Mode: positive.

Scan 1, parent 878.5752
67.0551:124[C5H7+] 69.0705:72[C5H9+] 71.0861:93[C5H11+] 79.0547:79[C6H7+] 81.0705:163[C6H9+] 83.0860:78[C6H11+] 85.1016:71[C6H13+] 86.0972:124 93.0703:169[C7H9+] 95.0860:217[C7H11+] 107.0859:89[C8H11+] 109.1012:93[C8H13+] 121.1013:64[C9H13+] 124.9999:31 135.1171:37 184.0735:503[C5H15NO4P+] 601.5190:999 602.5217:155
Ion formula probably C45H85NO13P+. Estimated probability 0.77. It comes off at 12.1 min.

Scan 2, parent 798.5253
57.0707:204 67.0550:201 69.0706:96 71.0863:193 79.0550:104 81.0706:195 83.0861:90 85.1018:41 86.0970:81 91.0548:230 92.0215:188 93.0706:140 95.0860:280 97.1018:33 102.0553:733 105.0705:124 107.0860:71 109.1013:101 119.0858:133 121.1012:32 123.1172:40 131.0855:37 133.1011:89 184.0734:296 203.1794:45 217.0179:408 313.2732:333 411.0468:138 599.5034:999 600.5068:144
Small ions: 119.0858 C9H11+, 109.1013 C8H13+, 107.0860 C8H11+, 105.0705 C8H9+, 102.0553 C4H8NO2+, 95.0860 C7H11+, 93.0706 C7H9+, 91.0548 C7H7+, 86.0970 C5H12N+, 83.0861 C6H11+, 81.0706 C6H9+, 79.0550 C6H7+, 71.0863 C5H11+, 69.0706 C5H9+, 67.0550 C5H7+. Often a marker: 91.0548 (benzyl or tropylium); isomers are possible. It comes off at 12.1 min.

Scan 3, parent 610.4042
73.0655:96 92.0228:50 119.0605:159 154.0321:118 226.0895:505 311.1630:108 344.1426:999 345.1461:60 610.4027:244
Small ions: 119.0605 C7H7N2+, 73.0655 C4H9O+. It comes off at 12.2 min.

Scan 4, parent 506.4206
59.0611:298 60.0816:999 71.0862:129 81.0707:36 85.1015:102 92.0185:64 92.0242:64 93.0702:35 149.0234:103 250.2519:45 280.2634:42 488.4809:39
Small ions: 149.0234 C8H5O3+, 92.0242 C4H2N3+, 85.1015 C6H13+, 71.0862 C5H11+, 59.0611 C2H7N2+. It comes off at 12.2 min.

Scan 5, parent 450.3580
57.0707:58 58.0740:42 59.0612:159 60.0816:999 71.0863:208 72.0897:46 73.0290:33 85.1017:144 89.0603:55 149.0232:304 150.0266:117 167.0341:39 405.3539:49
Small ions: 89.0603 C4H9O2+, 85.1017 C6H13+, 71.0863 C5H11+. It comes off at 12.2 min.

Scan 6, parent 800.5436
67.0550:329[C5H7+] 69.0706:198[C5H9+] 79.0549:95[C6H7+] 81.0705:360[C6H9+] 83.0863:137[C6H11+] 86.0970:173[C5H12N+] 91.0548:30 93.0705:123[C7H9+] 95.0861:354[C7H11+] 97.1016:102[C7H13+] 102.0554:464[C4H8NO2+] 107.0858:40[C8H11+] 109.1016:141[C8H13+] 121.1015:85[C9H13+] 123.1167:35 124.9999:71[C2H6O4P+] 135.1172:86[C10H15+] 184.0733:666[C5H15NO4P+] 217.0178:121 601.5188:999 602.5269:160
C43H79NO10P+; most likely C43H78NO10P as [M+H]+. No structure assigned. Class: Glycerophospholipids. Estimated probability 0.93. It comes off at 12.7 min.
Ranked candidates for C43H78NO10P [M+H]+: CCCCCC=CCC=CCCCCCCCC(=O)OC(COC(=O)CCCCCCCC=CCCCCCCCC)COP(=O)(O)OCCNCC(=O)O (in silico): 17%; other: 83%

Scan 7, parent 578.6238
57.0708:11[C4H9+] 67.0550:79[C5H7+] 69.0706:43[C5H9+] 71.0862:40[C5H11+] 79.0549:16[C6H7+] 81.0706:120[C6H9+] 83.0862:47[C6H11+] 85.1020:17[C6H13+] 91.0543:9 92.0179:18 92.0240:51 93.0704:16[C7H9+] 95.0860:98[C7H11+] 97.1018:37[C7H13+] 107.0860:32[C8H11+] 109.1016:54[C8H13+] 119.0858:29 121.1016:18[C9H13+] 123.1169:34[C9H15+] 131.0864:10 133.1014:15 135.1167:13[C10H15+] 195.0366:45 259.2420:9 279.2335:18 281.2119:10 296.8073:9 298.3110:10[C19H40NO+] 326.3406:10 337.2735:168 338.2802:11 378.4076:9 543.4384:15 560.4783:12 561.4838:48 578.6234:999[C39H80NO+ (precursor)]
Ion formula probably C39H80NO+. A better scan would help confirm this. Estimated probability 0.75. It comes off at 12.7 min.

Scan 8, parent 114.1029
55.0187:49 56.0504:68[C3H6N+ (loss of C2H6N2)] 58.0660:179[C3H8N+ (loss of C2H4N2)] 70.0659:58[C4H8N+ (loss of CH4N2)] 71.0611:999[C3H7N2+ (loss of C2H5N)] 72.0452:55 88.9372:95 96.0813:181 114.1029:669[C5H12N3+ (precursor)]
C5H12N3+; most likely C5H11N3 as [M+H]+. No structure assigned. Estimated probability 0.73. It comes off at 12.8 min.

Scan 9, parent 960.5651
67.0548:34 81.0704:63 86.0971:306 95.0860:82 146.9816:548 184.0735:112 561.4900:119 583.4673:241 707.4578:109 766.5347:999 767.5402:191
Small ions: 95.0860 C7H11+, 86.0971 C5H12N+, 81.0704 C6H9+. It comes off at 12.8 min.

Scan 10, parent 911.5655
67.0550:148[C5H7+] 69.0705:66[C5H9+] 71.0862:155[C5H11+] 79.0549:171[C6H7+] 81.0705:194[C6H9+] 83.0860:62[C6H11+] 85.1018:91[C6H13+] 91.0548:200[C7H7+] 92.0189:42 93.0703:150[C7H9+] 95.0860:196[C7H11+] 97.1016:56[C7H13+] 105.0701:85[C8H9+] 107.0857:58[C8H11+] 109.1015:84[C8H13+] 117.0699:84[C9H9+] 119.0858:81[C9H11+] 129.0700:41[C10H9+] 131.0859:90[C10H11+] 145.1010:65[C11H13+] 184.0732:57 293.2267:40[C22H29+] 341.3045:131 651.5342:999[C36H76O7P+] 652.5363:217
Probably PI 40:6, C49H83O13P, as [M+H]+. A better scan would help confirm this. Estimated probability 0.81. It comes off at 12.9 min.

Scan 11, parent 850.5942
60.0815:43[C3H10N+] 86.0970:172[C5H12N+] 102.0553:40[C4H8NO2+] 125.0000:94[C2H6O4P+] 184.0733:999[C5H15NO4P+] 850.5938:101[C48H85NO9P+ (precursor)]
Tentatively the lipid PC 40:6;O (C48H84NO9P, [M+H]+). Estimated probability 0.68. It comes off at 12.9 min.

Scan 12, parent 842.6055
60.0816:48[C3H10N+] 86.0970:201[C5H12N+] 102.0554:45[C4H8NO2+] 125.0000:108 184.0732:999 185.0772:36 842.6055:98[C48H86NNaO7P+ (precursor)]
Ion formula probably C48H86NNaO7P+. Estimated probability 0.51. It comes off at 13.2 min.

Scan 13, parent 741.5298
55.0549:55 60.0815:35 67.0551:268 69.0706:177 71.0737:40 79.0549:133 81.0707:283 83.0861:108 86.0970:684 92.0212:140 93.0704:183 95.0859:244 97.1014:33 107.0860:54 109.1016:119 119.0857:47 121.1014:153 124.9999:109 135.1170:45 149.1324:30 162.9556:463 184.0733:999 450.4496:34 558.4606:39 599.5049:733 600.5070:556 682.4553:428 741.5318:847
Small ions: 121.1014 C9H13+, 109.1016 C8H13+, 107.0860 C8H11+, 95.0859 C7H11+, 93.0704 C7H9+, 86.0970 C5H12N+, 83.0861 C6H11+, 81.0707 C6H9+, 79.0549 C6H7+, 69.0706 C5H9+, 55.0549 C4H7+. It comes off at 13.3 min.

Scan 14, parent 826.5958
60.0816:31 86.0970:181[C5H12N+] 102.0555:80[C4H8NO2+] 125.0000:99[C2H6O4P+] 184.0733:999[C5H15NO4P+] 826.5962:103[C46H85NO9P+ (precursor)]
C46H85NO9P+; most likely C46H84NO9P as [M+H]+. No structure assigned. Class: Glycerophospholipids. Estimated probability 0.87. It comes off at 13.5 min.

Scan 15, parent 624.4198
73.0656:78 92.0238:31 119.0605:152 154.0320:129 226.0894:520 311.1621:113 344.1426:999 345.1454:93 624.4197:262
Small ions: 119.0605 C7H7N2+, 73.0656 C4H9O+. It comes off at 13.6 min.

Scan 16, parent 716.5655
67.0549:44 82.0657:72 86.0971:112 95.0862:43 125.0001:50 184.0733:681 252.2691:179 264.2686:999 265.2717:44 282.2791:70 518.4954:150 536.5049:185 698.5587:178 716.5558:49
Precursor loses H2O to 698.5587, C6H12O6 to 536.5049. Small ions: 86.0971 C5H12N+, 82.0657 C5H8N+. It comes off at 13.6 min.

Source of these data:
Species: Homo sapiens
Mass spectrometer: Q-Exactive MS
Study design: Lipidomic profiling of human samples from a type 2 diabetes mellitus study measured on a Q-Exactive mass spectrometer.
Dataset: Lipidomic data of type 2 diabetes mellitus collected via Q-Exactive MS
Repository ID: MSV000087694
